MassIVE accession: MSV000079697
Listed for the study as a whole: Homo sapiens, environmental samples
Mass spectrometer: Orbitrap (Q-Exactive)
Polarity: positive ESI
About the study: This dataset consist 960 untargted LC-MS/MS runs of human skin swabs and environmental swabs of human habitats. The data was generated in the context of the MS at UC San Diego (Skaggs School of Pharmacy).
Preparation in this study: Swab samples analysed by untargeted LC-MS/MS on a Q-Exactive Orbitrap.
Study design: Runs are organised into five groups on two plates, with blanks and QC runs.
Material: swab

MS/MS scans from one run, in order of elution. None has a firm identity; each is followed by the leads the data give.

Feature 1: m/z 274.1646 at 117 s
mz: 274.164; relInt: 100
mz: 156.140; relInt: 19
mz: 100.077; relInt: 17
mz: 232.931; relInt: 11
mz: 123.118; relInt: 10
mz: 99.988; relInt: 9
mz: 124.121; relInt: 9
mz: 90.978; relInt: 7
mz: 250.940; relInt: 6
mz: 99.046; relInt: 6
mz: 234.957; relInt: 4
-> The ion is C13H24NO5+. This scan alone may not settle the call.

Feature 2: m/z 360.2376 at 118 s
mz: 360.238; relInt: 100; label: C18H34NO6+ precursor
mz: 102.092; relInt: 64; label: C5H12NO+
mz: 146.117; relInt: 42; label: C7H16NO2+
mz: 159.065; relInt: 27; label: C7H11O4+
mz: 123.117; relInt: 17; label: C9H15+
mz: 260.150; relInt: 11; label: C12H22NO5+ (loss of C6H12O)
mz: 220.118; relInt: 7; label: C9H18NO5+ (loss of C9H16O)
mz: 106.088; relInt: 5
mz: 99.045; relInt: 5
mz: 81.070; relInt: 5; label: C6H9+
mz: 147.123; relInt: 4
mz: 103.096; relInt: 3
mz: 115.040; relInt: 3; label: C5H7O3+
mz: 84.082; relInt: 3
mz: 172.136; relInt: 3
mz: 160.070; relInt: 1
-> Likely formula C18H33NO6 ([M+H]+, ion C18H34NO6+). Likely class: Fatty Acyls. This scan alone may not settle the call. Confidence 0.91.
Candidates for C18H33NO6 [M+H]+, with the chance of each: 11% COC(=O)CCC(=O)OCCOCCN1C(C)(C)CC(O)CC1(C)C (in silico); 6% COC(=O)CCC(=O)OC1CC(C)(C)N(OCC(C)(C)O)C(C)(C)C1; 83% something else

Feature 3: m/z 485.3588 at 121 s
mz: 102.092; relInt: 100; label: C5H12NO+
mz: 485.358; relInt: 75; label: C26H49N2O6+ precursor
mz: 302.196; relInt: 13; label: C15H28NO5+ (*OC(=O)CCC(=O)OC1CC(C)(C)N(CCO)C(C)(C)C1)
mz: 184.170; relInt: 9; label: C11H22NO+ (*C1CC(C)(C)N(CCO)C(C)(C)C1)
mz: 123.117; relInt: 8; label: C9H15+
mz: 103.095; relInt: 6
mz: 84.082; relInt: 6; label: C5H10N+ tetrahydropyridinium (piperidine type)
mz: 128.108; relInt: 5; label: C7H14NO+
-> Likely CC1(C)CC(OC(=O)CCC(=O)OC2CC(C)(C)N(CCO)C(C)(C)C2)CC(C)(C)N1CCO (C26H48N2O6, [M+H]+). Likely class: Piperidines. Confidence 0.72.
Candidates for C26H48N2O6 [M+H]+, with the chance of each: 72% CC1(C)CC(OC(=O)CCC(=O)OC2CC(C)(C)N(CCO)C(C)(C)C2)CC(C)(C)N1CCO; 4% CCON1C(C)(C)CC(OC(=O)CCC(=O)OC2CC(C)(C)N(OCC)C(C)(C)C2)CC1(C)C; 24% something else

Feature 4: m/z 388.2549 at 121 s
mz: 89.060; relInt: 100; label: C4H9O2+
mz: 133.086; relInt: 79; label: C6H13O3+
mz: 371.226; relInt: 28
mz: 177.115; relInt: 21; label: C11H15NO+•
mz: 130.124; relInt: 8
mz: 90.065; relInt: 8
mz: 134.090; relInt: 5
mz: 140.069; relInt: 3
mz: 221.141; relInt: 3
mz: 372.237; relInt: 3
mz: 81.071; relInt: 2
mz: 340.829; relInt: 2
-> The ion is C16H38NO9+. Likely class: Organooxygen compounds. This scan alone may not settle the call. Confidence 0.92.

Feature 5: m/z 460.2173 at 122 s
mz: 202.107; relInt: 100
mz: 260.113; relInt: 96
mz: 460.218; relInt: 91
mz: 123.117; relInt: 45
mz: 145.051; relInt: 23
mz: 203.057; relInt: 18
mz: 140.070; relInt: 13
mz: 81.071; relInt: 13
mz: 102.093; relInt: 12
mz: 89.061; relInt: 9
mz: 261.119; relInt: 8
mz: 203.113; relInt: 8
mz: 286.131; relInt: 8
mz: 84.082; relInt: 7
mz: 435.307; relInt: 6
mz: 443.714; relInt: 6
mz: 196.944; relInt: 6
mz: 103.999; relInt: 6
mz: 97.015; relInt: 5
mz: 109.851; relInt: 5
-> Fragments with one fitting formula: 145.051 C7H5N4+, 123.117 C9H15+, 84.082 C5H10N+. No formula scored well. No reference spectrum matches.

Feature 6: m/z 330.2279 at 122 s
mz: 330.227; relInt: 100; label: C17H32NO5+ precursor
mz: 230.139; relInt: 73; label: C11H20NO4+ (loss of C6H12O)
mz: 130.123; relInt: 21; label: C7H16NO+
mz: 190.107; relInt: 17; label: C8H16NO4+ (loss of C9H16O)
mz: 173.081; relInt: 16; label: C8H13O4+ (loss of C9H19NO)
mz: 123.117; relInt: 13; label: C9H15+
mz: 231.142; relInt: 10
mz: 102.092; relInt: 7; label: C5H12NO+
mz: 129.055; relInt: 6; label: C6H9O3+
mz: 149.060; relInt: 5; label: C9H9O2+ (loss of C8H23NO3)
mz: 99.044; relInt: 4; label: C5H7O2+
mz: 85.065; relInt: 4; label: C5H9O+
mz: 84.081; relInt: 4; label: C5H10N+
mz: 81.070; relInt: 4; label: C6H9+
mz: 101.024; relInt: 3; label: C4H5O3+
mz: 90.092; relInt: 3; label: C4H12NO+
mz: 207.124; relInt: 3
mz: 144.065; relInt: 2
mz: 184.170; relInt: 2
mz: 116.107; relInt: 2
mz: 131.126; relInt: 2
mz: 193.139; relInt: 2
mz: 174.084; relInt: 2
mz: 124.120; relInt: 2
mz: 191.110; relInt: 2
mz: 124.087; relInt: 2
-> Likely formula C17H31NO5 ([M+H]+, ion C17H32NO5+). Confidence 0.81.
Candidates for C17H31NO5 [M+H]+, with the chance of each: 15% CCOC(=O)CCC(=O)OCCN1C(C)(C)CC(O)CC1(C)C (in silico); 9% CCOC(=O)CCC(=O)OC(C)N1C(C)(C)CC(O)CC1(C)C; 76% something else

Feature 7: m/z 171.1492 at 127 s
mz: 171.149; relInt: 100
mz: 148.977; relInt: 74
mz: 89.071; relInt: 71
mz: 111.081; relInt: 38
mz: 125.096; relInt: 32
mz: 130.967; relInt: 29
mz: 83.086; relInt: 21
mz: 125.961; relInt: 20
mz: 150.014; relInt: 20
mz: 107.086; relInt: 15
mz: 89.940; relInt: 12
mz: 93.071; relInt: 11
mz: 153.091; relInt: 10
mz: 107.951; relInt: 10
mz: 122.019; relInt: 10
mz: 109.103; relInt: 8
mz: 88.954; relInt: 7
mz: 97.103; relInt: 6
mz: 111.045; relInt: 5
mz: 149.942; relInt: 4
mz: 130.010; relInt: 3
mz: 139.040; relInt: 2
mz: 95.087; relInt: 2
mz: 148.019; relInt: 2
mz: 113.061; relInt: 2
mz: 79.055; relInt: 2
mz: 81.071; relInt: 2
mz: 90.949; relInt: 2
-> Tentative composition C9H19N2O+.

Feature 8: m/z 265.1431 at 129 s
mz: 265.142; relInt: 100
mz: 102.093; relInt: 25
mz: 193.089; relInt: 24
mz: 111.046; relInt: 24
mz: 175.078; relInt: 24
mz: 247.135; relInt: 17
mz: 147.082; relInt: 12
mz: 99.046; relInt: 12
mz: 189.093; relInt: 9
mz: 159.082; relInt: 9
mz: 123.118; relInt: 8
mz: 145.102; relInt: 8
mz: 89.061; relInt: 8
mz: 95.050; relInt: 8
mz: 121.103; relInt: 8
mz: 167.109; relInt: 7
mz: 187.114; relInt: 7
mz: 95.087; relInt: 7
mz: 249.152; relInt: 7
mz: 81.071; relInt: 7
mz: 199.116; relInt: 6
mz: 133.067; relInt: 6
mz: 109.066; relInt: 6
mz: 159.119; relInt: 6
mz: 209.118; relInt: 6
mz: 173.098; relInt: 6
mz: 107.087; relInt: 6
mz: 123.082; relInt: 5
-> Fragments with one fitting formula: 145.102 C11H13+, 123.118 C9H15+, 123.082 C8H11O+, 89.061 C4H9O2+, 81.071 C6H9+. No formula scored well. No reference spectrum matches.

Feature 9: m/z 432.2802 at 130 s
mz: 89.060; relInt: 100; label: C4H9O2+ (*CCOCCO)
mz: 133.086; relInt: 68; label: C6H13O3+ (*CCOCCOCCO)
mz: 415.253; relInt: 25; label: C18H39O10+ (loss of NH3)
mz: 177.112; relInt: 21; label: C8H17O4+ (*CCOCCOCCOCCO)
mz: 118.087; relInt: 5
mz: 90.064; relInt: 4
mz: 87.045; relInt: 4; label: C4H7O2+
mz: 416.260; relInt: 4
mz: 134.091; relInt: 3
mz: 178.117; relInt: 3
mz: 128.891; relInt: 2
mz: 90.925; relInt: 2
-> Likely Nonaethylene glycol, OCCOCCOCCOCCOCCOCCOCCOCCOCCO (C18H38O10, [M+NH4]+). Likely class: Organooxygen compounds. Confidence 0.87.
Candidates for C18H38O10 [M+NH4]+, with the chance of each: 87% Nonaethylene glycol, OCCOCCOCCOCCOCCOCCOCCOCCOCCO; 13% something else

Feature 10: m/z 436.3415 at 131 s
mz: 149.023; relInt: 100; label: C8H5O3+
mz: 84.082; relInt: 55
mz: 298.202; relInt: 48; label: C16H28NO4+ (loss of C10H18)
mz: 306.168; relInt: 42
mz: 166.159; relInt: 40; label: C11H20N+
mz: 284.185; relInt: 33; label: C15H26NO4+ (loss of C11H20)
mz: 167.036; relInt: 22
mz: 102.093; relInt: 20
mz: 123.118; relInt: 17
mz: 202.110; relInt: 9
mz: 110.098; relInt: 8
mz: 150.028; relInt: 6
mz: 181.202; relInt: 4
-> Tentative composition C26H46NO4+. This scan alone may not settle the call. Confidence 0.83.

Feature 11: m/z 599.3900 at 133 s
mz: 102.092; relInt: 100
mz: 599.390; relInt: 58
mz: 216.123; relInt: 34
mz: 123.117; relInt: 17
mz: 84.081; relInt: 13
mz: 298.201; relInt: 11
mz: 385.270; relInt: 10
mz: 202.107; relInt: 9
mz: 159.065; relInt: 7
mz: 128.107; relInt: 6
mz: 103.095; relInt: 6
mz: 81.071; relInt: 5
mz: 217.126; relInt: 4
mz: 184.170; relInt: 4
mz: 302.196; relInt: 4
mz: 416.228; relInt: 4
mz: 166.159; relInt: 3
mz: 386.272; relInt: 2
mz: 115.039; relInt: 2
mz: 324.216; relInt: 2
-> Fragments with one fitting formula: 123.117 C9H15+, 102.092 C5H12NO+, 84.081 C5H10N+. Tentative formulas, best first: C31H55N2O9+ (87% of fragment height). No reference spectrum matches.

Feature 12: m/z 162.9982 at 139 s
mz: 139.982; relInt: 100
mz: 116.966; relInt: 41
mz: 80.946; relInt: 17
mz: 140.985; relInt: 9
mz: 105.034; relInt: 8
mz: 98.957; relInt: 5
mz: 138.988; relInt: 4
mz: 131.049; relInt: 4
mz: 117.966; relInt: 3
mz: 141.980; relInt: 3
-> Reads as inorganic or metal-containing ion. Confidence 0.80.

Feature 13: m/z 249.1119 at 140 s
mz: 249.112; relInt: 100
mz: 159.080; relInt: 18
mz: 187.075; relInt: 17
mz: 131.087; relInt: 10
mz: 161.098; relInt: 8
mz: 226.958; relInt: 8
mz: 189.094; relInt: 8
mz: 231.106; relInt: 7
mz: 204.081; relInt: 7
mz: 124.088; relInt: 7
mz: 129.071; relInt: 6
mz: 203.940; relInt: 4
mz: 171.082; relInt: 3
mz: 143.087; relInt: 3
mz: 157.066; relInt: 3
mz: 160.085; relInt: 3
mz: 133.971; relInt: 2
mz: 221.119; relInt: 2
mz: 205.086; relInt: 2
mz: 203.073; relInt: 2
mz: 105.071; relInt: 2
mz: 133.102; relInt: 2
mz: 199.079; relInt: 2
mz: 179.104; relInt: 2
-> Tentative composition C14H17O4+. This scan alone may not settle the call.

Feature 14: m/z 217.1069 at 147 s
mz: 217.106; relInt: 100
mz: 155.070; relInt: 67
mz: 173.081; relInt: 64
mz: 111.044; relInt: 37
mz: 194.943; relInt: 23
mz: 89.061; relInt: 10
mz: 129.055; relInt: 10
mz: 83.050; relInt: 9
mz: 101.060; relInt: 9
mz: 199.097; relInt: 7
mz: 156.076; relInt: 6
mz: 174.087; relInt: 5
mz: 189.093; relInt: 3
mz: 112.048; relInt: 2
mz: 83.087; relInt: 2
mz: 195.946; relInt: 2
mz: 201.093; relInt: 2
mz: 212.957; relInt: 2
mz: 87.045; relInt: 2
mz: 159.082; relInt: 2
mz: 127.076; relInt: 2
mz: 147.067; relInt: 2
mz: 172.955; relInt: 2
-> Tentative formulas, best first: C10H17O5+ (59% of fragment height). The first would be C10H16O5 as [M+H]+. If C10H17O5+: fragments: 199.097 C10H15O4+, 173.081 C8H13O4+, 155.070 C8H11O3+, 129.055 C6H9O3+, 111.044 C6H7O2+, 101.060 C5H9O2+, 83.050 C5H7O+. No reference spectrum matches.

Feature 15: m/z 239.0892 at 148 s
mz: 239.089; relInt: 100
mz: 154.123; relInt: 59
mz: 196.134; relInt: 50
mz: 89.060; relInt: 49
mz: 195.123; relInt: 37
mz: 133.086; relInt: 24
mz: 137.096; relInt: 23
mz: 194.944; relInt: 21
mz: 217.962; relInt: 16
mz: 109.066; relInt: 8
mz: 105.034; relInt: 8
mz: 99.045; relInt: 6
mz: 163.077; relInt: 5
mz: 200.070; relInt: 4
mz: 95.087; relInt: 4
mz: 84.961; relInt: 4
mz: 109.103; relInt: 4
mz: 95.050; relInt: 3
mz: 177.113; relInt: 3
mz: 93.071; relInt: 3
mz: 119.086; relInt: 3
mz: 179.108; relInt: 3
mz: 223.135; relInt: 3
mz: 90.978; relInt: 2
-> Tentative composition C10H16NaO5+. This scan alone may not settle the call.
